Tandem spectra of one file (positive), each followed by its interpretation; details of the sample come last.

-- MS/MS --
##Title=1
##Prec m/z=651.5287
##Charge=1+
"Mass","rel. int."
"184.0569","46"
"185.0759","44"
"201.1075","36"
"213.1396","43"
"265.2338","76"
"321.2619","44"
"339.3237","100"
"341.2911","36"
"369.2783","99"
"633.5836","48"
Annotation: The ion is C43H71O4+. This scan alone may not settle the call. Some main peaks are unassigned, so the spectrum may be mixed. RT = 24.5 min

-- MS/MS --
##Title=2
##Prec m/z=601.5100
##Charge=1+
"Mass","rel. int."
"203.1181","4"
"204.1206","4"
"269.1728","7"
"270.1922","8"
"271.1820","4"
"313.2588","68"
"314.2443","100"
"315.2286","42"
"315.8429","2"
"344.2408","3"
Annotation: Candidate ion formulas, none certain: C34H69N2O6+ 0.51. Assuming C34H69N2O6+: assigned ions: 315.2286 C21H31O2+, 314.2443 C21H32NO+, 269.1728 C15H25O4+. RT = 24.2 min

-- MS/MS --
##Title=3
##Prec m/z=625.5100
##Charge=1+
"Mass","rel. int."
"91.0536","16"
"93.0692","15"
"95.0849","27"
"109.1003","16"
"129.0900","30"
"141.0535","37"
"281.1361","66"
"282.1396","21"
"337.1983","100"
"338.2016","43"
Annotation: Small ions: 141.0535 C7H9O3+, 129.0900 C7H13O2+, 109.1003 C8H13+, 95.0849 C7H11+, 93.0692 C7H9+, 91.0536 C7H7+. Candidate ion formulas, none certain: C36H69N2O6+ 0.36. RT = 24.0 min

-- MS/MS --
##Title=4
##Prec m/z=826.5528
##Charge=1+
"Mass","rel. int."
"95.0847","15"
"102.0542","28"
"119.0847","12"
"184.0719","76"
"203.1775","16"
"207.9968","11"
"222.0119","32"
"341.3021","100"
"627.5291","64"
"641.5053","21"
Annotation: Likely formula C45H80NO10P ([M+H]+, ion C45H81NO10P+). This scan alone may not settle the call. RT = 22.7 min.
Structure candidates for C45H80NO10P [M+H]+, most likely first: CCCCCC=CCC=CCC=CCC=CCCCC(=O)OC(COC(=O)CCCCCCCCCCCCCCCCC)COP(=O)(O)OCCNCC(=O)O 0.22 | none of these 0.78
Fragment ions: 95.0847 = C7H11+ | 102.0542 = C4H8NO2+ | 119.0847 = C9H11+ | 184.0719 = C5H15NO4P+ | 203.1775 = C15H23+ | 341.3021 = C21H41O3+ | 627.5291 = C41H71O4+ | 641.5053 = C34H74O8P+

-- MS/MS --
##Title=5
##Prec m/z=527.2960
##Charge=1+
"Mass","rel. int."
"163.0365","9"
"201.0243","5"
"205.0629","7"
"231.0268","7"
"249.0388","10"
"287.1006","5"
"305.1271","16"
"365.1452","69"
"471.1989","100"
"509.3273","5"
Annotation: Ion formula probably C31H43O7+. This scan alone may not settle the call. Some main peaks are unassigned, so the spectrum may be mixed. RT = 27.6 min

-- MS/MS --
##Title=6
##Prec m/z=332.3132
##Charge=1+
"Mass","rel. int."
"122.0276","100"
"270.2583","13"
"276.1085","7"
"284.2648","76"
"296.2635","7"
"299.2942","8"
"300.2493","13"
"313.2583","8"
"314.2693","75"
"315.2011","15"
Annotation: Ion formula probably C19H42NO3+. This scan alone may not settle the call. RT = 23.3 min

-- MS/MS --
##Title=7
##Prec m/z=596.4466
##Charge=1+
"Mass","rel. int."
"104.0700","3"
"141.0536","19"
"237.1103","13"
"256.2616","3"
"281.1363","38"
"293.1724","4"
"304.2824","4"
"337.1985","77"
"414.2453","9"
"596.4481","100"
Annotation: Candidate ion formulas, none certain: C34H62NO7+ 0.87. Assuming C34H62NO7+: main product ions: 414.2453 C21H36NO7+, 337.1985 C19H29O5+, 304.2824 C17H38NO3+, 293.1724 C17H25O4+, 281.1363 C15H21O5+, 237.1103 C13H17O4+, 141.0536 C7H9O3+. RT = 20.7 min

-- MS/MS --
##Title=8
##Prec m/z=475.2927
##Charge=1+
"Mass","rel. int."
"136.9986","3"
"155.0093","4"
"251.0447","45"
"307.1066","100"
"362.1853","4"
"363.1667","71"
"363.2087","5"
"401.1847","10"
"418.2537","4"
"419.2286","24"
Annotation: Ion formula probably C28H44O4P+. The call may need more than this one scan. RT = 24.6 min.
Structure candidates for C28H43O4P [M+H]+, most likely first: bis(2,4-ditert-butylphenyl) hydrogen phosphate, CC(C)(C)c1ccc(OP(=O)(O)Oc2ccc(C(C)(C)C)cc2C(C)(C)C)c(C(C)(C)C)c1 0.22 | bis(3,5-ditert-butyl-4-hydroxyphenyl)phosphinic acid, CC(C)(C)c1cc(P(=O)(O)c2cc(C(C)(C)C)c(O)c(C(C)(C)C)c2)cc(C(C)(C)C)c1O 0.04 | CC(C)(C)c1cc(-c2cc(C(C)(C)C)cc(C(C)(C)C)c2OP(O)O)c(O)c(C(C)(C)C)c1 0.03 | bis(3,5-ditert-butylphenyl) hydrogen phosphate, CC(C)(C)c1cc(OP(=O)(O)Oc2cc(C(C)(C)C)cc(C(C)(C)C)c2)cc(C(C)(C)C)c1 0.03 | none of these 0.68
Fragment ions: 251.0447 = C12H12O4P+ | 307.1066 = C16H20O4P+

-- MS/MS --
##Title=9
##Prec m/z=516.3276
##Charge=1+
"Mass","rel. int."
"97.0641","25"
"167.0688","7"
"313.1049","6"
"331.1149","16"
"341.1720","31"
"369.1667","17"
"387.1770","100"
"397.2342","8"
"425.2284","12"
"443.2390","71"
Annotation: Likely formula C30H42O6 ([M+NH4]+, ion C30H46NO6+). RT = 23.2 min.
Fragment ions: 97.0641 = C6H9O+ | 167.0688 = C9H11O3+ | 331.1149 = C18H19O6+ | 341.1720 = C21H25O4+ | 387.1770 = C22H27O6+ | 397.2342 = C25H33O4+ | 443.2390 = C26H35O6+ (loss of C4H11N)

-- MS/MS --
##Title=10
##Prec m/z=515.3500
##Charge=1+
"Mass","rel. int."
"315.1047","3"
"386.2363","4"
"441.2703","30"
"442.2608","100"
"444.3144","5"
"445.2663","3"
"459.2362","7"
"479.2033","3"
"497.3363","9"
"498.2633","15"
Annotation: [M+NH4]+ of C23H47NO10; best candidate, uncertain: CC(C)(C)OC(=O)CCOCCOCCOCCOCCOCCOCCOCCOCCN. RT = 20.5 min.
Fragment ions: 442.2608 = C19H40NO10+ (loss of C4H11N)

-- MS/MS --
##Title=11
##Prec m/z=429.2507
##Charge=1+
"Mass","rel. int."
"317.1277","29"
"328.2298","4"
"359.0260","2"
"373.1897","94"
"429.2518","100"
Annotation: Precursor loses C4H8 to 373.1897. Candidate ion formulas, none certain: C23H38N2NaO2S+ 0.10. RT = 27.4 min

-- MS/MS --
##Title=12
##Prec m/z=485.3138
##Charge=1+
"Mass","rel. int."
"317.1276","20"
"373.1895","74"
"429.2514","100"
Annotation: Ion formula probably C30H46O3P+. RT = 27.3 min.
Fragment ions: 317.1276 = C18H22O3P+ | 373.1895 = C22H30O3P+ | 429.2514 = C26H38O3P+ (loss of C4H8)

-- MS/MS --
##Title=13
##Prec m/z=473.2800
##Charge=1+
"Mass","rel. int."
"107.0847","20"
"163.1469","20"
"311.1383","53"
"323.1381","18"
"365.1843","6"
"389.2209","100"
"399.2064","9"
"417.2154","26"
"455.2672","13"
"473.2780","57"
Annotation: Small ions: 163.1469 C12H19+, 107.0847 C8H11+. RT = 21.0 min

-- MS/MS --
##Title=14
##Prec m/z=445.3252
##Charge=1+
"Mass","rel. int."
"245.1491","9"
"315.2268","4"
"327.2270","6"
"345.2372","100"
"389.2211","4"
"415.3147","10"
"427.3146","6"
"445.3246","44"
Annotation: Precursor loses CH2O to 415.3147. Candidate ion formulas, none certain: C26H46NaO4+ 0.24. RT = 22.9 min

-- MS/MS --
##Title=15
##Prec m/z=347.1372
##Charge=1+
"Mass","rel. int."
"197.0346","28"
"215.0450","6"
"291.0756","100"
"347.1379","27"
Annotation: Precursor loses C4H8 to 291.0756. Candidate ion formulas, none certain: C19H24O4P+ 0.75; C20H24ClO3+ 0.09. If right, neutral C19H23O4P, [M+H]+. Assuming C19H24O4P+: peaks explained: 291.0756 C15H16O4P+, 215.0450 C9H12O4P+, 197.0346 C9H10O3P+. RT = 25.3 min

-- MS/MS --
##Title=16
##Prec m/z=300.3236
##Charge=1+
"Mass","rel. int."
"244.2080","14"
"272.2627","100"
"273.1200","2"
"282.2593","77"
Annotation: The ion is C19H42NO+. This scan alone may not settle the call. Some main peaks are unassigned, so the spectrum may be mixed. RT = 20.4 min

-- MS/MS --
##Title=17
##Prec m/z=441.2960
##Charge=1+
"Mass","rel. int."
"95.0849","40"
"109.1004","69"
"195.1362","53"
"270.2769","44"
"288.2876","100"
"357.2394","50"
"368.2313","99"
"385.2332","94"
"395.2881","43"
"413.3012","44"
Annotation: Precursor loses CO to 413.3012, C4H8 to 385.2332. Small ions: 109.1004 C8H13+, 95.0849 C7H11+. RT = 21.8 min

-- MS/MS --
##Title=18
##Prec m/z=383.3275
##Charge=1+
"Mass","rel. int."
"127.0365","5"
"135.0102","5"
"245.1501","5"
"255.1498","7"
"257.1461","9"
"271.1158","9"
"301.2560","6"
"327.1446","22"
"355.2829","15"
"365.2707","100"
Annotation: The ion is C27H43O+. This scan alone may not settle the call. Some main peaks are unassigned, so the spectrum may be mixed. RT = 21.7 min

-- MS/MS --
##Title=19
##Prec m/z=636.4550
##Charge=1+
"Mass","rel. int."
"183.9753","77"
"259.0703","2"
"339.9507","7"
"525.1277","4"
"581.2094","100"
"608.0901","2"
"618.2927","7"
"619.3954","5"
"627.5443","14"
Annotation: Ion formula probably C33H67NO8P+. Some main peaks are unassigned, so the spectrum may be mixed. RT = 21.7 min

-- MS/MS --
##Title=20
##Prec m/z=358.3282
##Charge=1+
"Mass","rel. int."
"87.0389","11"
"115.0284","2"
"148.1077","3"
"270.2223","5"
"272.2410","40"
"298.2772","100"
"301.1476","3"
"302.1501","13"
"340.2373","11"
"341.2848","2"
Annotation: Ion formula probably C21H44NO3+. This scan alone may not settle the call. RT = 24.7 min

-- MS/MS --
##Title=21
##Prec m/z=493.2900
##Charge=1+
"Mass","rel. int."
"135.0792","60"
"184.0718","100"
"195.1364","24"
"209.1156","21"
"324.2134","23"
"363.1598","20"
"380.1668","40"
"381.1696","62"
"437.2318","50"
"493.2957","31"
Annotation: Small ions: 135.0792 C9H11O+. RT = 20.3 min

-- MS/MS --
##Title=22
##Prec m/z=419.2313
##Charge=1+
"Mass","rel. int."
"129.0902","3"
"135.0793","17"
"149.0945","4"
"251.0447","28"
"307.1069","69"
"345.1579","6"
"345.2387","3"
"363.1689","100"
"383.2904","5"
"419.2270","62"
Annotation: Precursor loses C4H8 to 363.1689. Candidate ion formulas, none certain: C24H36O4P+ 0.79. If right, neutral C24H35O4P, [M+H]+. Assuming C24H36O4P+: main product ions: 363.1689 C20H28O4P+, 345.1579 C20H26O3P+, 307.1069 C16H20O4P+, 251.0447 C12H12O4P+, 149.0945 C10H13O+, 135.0793 C9H11O+. RT = 22.6 min

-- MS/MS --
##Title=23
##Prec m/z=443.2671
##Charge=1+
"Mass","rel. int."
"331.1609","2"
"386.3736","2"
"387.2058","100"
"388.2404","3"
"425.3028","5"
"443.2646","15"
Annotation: Precursor loses C4H8 to 387.2058. Candidate ion formulas, none certain: C27H40O3P+ 0.08. RT = 25.7 min

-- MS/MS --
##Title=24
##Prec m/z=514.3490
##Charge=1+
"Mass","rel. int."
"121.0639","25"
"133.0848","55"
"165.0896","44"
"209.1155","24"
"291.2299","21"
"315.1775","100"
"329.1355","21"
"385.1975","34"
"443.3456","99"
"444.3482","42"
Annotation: Likely formula C31H44O5 ([M+NH4]+, ion C31H48NO5+). RT = 20.6 min

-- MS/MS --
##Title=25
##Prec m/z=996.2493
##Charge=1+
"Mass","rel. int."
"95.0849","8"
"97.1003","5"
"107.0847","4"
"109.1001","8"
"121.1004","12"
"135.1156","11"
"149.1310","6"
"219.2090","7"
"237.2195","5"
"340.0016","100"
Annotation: Small ions: 149.1310 C11H17+, 135.1156 C10H15+, 121.1004 C9H13+, 109.1001 C8H13+, 95.0849 C7H11+. RT = 26.4 min

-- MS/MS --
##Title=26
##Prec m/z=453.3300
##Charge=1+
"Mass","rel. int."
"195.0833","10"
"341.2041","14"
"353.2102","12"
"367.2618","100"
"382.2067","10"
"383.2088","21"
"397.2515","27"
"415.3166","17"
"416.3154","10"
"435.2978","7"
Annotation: Ion formula probably C30H45O3+. This scan alone may not settle the call. RT = 23.2 min.
Fragment ions: 367.2618 = C25H35O2+ (loss of C5H10O) | 415.3166 = C27H43O3+ (loss of C3H2)

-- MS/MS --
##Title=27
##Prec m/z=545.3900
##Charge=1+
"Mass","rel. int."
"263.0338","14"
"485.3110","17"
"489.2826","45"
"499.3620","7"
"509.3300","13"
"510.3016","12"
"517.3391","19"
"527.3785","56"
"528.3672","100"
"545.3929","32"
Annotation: Ion formula probably C32H53N2O5+. RT = 24.7 min

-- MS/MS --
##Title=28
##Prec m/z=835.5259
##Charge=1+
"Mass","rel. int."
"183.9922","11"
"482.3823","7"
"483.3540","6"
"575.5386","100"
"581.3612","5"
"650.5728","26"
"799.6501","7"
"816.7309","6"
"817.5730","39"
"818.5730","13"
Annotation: Ion formula probably C43H80O13P+. This scan alone may not settle the call. RT = 24.2 min

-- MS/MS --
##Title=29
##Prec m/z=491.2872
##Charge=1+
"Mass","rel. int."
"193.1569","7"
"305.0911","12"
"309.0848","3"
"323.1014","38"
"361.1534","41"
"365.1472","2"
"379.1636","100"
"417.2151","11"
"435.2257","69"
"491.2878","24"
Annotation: Likely formula C28H43O5P ([M+H]+, ion C28H44O5P+). RT = 20.3 min.
Fragment ions: 193.1569 = C13H21O+ | 305.0911 = C16H18O4P+ | 323.1014 = C16H20O5P+ | 361.1534 = C20H26O4P+ | 379.1636 = C20H28O5P+ | 417.2151 = C24H34O4P+ (loss of C4H10O) | 435.2257 = C24H36O5P+ (loss of C4H8) | 491.2878 = C28H44O5P+ (precursor)

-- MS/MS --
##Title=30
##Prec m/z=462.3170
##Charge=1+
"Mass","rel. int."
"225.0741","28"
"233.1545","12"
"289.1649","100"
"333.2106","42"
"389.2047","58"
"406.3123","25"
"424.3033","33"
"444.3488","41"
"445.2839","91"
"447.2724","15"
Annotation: Ion formula probably C27H44NO5+. RT = 26.4 min

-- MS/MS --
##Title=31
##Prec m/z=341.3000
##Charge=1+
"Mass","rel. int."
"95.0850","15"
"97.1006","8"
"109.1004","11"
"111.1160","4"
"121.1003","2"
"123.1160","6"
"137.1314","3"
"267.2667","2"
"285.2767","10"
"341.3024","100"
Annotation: Likely formula C21H40O3 ([M+H]+, ion C21H41O3+). RT = 25.5 min.
Fragment ions: 95.0850 = C7H11+ | 97.1006 = C7H13+ | 109.1004 = C8H13+ | 111.1160 = C8H15+ | 121.1003 = C9H13+ | 123.1160 = C9H15+ | 137.1314 = C10H17+ | 267.2667 = C18H35O+ (loss of C3H6O2) | 285.2767 = C18H37O2+ (loss of C3H4O) | 341.3024 = C21H41O3+ (precursor)

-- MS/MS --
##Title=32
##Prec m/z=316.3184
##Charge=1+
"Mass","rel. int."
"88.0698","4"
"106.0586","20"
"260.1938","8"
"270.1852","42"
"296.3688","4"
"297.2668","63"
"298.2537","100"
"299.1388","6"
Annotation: Ion formula probably C19H42NO2+. This scan alone may not settle the call. RT = 24.0 min

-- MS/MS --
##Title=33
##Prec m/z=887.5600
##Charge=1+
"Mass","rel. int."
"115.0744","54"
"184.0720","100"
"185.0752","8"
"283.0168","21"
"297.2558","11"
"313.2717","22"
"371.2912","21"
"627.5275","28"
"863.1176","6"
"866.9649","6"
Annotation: Small ions: 115.0744 C6H11O2+. RT = 25.5 min

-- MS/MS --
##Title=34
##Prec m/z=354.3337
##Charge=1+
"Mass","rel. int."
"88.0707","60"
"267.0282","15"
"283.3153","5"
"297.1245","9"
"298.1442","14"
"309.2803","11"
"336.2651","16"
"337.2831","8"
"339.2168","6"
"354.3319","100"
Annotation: Ion formula probably C22H44NO2+. This scan alone may not settle the call. RT = 27.0 min

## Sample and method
Sample origin: Homo sapiens
Instrument: LTQ Orbitrap Velos
Preparation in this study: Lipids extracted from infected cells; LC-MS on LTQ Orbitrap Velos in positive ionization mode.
Material: cells
Dose: MOI 5
Method: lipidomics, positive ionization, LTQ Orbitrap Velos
Strain: 2B4
Time: 60 h post-infection
Treatment: icSARS-CoV delta ORF6 mutant infection
Study: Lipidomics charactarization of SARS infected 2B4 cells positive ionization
